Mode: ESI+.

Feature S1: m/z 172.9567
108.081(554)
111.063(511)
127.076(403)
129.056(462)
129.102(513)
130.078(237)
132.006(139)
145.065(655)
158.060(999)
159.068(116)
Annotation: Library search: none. No formula scored well.

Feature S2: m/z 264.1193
73.028(26)
90.055(78) [C3H8NO2+]
106.073(28)
132.077(999) [C4H10N3O2+]
218.085(23)
246.109(44) [C9H16N3O5+ (H2O lost)]
264.119(247) [C9H18N3O6+ precursor]
Annotation: Ion C9H18N3O6+, likely [M+H]+ of C9H17N3O6; structure open. Class: Carboxylic acids and derivatives.
Possible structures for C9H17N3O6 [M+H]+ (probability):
  Creatine riboside, CN(CC(=O)O)C(N)=NC1OC(CO)C(O)C1O 48%
  not listed 52%

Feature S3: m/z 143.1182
100.956(27)
120.966(34)
125.107(85) [C7H13N2+ (H2O lost)]
126.092(55) [C7H12NO+ (NH3 lost)]
143.118(999) [C7H15N2O+ precursor]
Annotation: Ion C7H15N2O+, likely [M+H]+ of C7H14N2O; structure open.

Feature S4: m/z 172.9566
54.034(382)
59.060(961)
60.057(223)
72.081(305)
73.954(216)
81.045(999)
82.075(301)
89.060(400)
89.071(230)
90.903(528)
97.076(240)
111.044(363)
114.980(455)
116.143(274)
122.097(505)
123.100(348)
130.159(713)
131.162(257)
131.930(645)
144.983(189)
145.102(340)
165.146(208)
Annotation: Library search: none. No formula scored well.

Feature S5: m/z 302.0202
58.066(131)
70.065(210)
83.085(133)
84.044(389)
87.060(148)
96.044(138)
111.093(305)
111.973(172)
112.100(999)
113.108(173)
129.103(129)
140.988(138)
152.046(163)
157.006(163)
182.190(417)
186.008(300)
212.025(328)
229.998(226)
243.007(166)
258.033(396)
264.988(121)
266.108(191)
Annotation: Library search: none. No formula scored well. Small ions: 96.044 C5H6NO+, 84.044 C4H6NO+, 83.085 C6H11+, 70.065 C4H8N+.

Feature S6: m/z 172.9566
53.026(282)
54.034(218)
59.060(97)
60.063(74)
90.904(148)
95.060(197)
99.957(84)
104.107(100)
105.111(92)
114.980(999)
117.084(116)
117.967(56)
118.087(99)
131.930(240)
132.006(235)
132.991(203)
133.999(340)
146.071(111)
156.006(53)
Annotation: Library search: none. No formula scored well.

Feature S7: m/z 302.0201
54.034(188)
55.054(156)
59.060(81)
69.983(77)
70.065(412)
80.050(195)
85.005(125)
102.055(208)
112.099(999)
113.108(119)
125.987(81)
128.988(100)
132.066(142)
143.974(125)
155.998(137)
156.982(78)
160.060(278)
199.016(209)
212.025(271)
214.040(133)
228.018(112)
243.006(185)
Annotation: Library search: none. No formula scored well. Small ions: 80.050 C5H6N+, 70.065 C4H8N+, 59.060 C2H7N2+, 55.054 C4H7+, 54.034 C3H4N+.

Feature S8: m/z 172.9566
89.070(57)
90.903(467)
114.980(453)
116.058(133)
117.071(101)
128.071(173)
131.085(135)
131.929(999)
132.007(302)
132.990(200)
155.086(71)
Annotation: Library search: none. No formula scored well.
